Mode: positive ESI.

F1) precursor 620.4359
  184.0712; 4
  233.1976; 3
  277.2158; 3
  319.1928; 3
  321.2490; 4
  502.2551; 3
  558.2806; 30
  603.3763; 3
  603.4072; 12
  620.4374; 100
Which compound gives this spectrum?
Tentative composition C32H62NO10+. Eluted at 70 s.

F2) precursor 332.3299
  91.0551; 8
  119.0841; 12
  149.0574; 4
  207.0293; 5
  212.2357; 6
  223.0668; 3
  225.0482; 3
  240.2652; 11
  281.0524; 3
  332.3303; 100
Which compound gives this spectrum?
Tentative composition C23H42N+. A better scan would help confirm this. Eluted at 71 s.

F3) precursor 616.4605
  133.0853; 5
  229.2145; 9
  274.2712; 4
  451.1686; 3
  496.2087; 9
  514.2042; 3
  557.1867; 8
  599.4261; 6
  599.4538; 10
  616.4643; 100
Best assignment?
Tentative composition C30H66NO11+. A better scan would help confirm this. Eluted at 68 s.

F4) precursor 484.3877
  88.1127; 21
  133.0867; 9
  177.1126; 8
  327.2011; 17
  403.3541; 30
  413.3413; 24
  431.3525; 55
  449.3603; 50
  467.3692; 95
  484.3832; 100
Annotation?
Tentative composition C24H54NO8+. A better scan would help confirm this. Some main peaks are unassigned, so the spectrum may be mixed. Eluted at 69 s.

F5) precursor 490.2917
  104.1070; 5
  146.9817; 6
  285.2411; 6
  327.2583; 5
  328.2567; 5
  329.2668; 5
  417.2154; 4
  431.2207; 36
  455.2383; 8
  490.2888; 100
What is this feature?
Tentative composition C22H46NNaO7P+. This ion alone may not settle the call. Eluted at 67 s.

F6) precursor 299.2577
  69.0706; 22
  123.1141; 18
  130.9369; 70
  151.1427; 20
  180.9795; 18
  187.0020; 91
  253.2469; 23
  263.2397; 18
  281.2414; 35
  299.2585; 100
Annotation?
The ion is C18H35O3+. Some main peaks are unassigned, so the spectrum may be mixed. Eluted at 66 s.

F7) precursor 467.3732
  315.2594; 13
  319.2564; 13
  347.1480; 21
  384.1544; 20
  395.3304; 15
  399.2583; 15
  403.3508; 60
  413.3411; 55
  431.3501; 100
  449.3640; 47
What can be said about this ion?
Tentative composition C28H51O5+. Eluted at 69 s.
Peak formulas, by exact mass: 395.3304: C28H43O+ loss of H8O4; 413.3411: C28H45O2+ loss of 3 H2O; 431.3501: C28H47O3+ loss of 2 H2O; 449.3640: C28H49O4+ loss of H2O

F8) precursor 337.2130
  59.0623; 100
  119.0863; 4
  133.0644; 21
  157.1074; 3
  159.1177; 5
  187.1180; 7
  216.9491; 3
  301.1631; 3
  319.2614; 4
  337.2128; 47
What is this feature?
The ion is C18H34KO3+. This ion alone may not settle the call. Eluted at 69 s.

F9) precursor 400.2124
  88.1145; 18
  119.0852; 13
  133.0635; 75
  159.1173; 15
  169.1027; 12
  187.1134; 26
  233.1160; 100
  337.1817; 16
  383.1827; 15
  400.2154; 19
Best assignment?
Tentative composition C23H30NO5+. A better scan would help confirm this. Eluted at 67 s.

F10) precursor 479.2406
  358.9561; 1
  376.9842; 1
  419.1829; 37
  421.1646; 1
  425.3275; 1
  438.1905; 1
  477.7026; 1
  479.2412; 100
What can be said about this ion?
Ranked ion formulas (unconfirmed): C29H35O6+ (52% of fragment height). Eluted at 62 s.

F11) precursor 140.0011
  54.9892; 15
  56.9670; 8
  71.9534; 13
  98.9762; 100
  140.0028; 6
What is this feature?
Reads as inorganic or metal-containing ion. Eluted at 68 s.

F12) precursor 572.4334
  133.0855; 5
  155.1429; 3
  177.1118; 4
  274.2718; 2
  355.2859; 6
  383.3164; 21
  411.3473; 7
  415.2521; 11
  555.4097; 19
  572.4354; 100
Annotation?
Likely formula C28H58O10 ([M+NH4]+, ion C28H62NO10+). Likely class: Organooxygen compounds. Eluted at 65 s.
Peak formulas, by exact mass: 133.0855: C6H13O3+; 155.1429: C10H19O+; 177.1118: C8H17O4+; 411.3473: C25H47O4+; 415.2521: C18H39O10+; 555.4097: C28H59O10+ loss of NH3; 572.4354: C28H62NO10+ precursor
Structure candidates for C28H58O10 [M+NH4]+, most likely first: CCCCCCCCCCOCCOCCOCCOCCOCCOCCOCCOCCOCCO (0.41); CC(C)CCCCCCCOCCOCCOCCOCCOCCOCCOCCOCCOCCO (0.05); CCCCCCC(CCC)OCCOCCOCCOCCOCCOCCOCCOCCOCCO (0.04); CCCCCCCCC(C)OCCOCCOCCOCCOCCOCCOCCOCCOCCO (in silico) (0.03); not listed (0.47)

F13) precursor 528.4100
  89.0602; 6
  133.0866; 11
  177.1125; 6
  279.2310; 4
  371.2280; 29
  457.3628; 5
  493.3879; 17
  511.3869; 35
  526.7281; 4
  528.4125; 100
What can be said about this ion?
[M+NH4]+ of C26H54O9; a weak lead is CCCCCCCCCCOCCOCCOCCOCCOCCOCCOCCOCCO or something close to it. A better scan would help confirm this. Eluted at 62 s.
Peak formulas, by exact mass: 89.0602: C4H9O2+; 133.0866: C6H13O3+; 177.1125: C8H17O4+; 279.2310: C18H31O2+; 371.2280: C16H35O9+; 511.3869: C26H55O9+ loss of NH3; 528.4125: C26H58NO9+ precursor
Structure candidates for C26H54O9 [M+NH4]+, most likely first: CCCCCCCCCCOCCOCCOCCOCCOCCOCCOCCOCCO (0.53); not listed (0.47)

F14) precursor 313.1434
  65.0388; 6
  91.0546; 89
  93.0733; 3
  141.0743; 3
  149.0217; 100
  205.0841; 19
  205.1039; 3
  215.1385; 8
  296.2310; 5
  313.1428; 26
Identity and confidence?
The ion is C19H21O4+. A better scan would help confirm this. Eluted at 66 s.

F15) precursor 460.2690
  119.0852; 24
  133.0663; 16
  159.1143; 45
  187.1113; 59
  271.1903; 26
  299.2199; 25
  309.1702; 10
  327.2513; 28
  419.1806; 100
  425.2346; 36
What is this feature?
Tentative composition C26H38NO6+. Eluted at 67 s.

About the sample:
Run type: pooled QC
Method: positive mode
Data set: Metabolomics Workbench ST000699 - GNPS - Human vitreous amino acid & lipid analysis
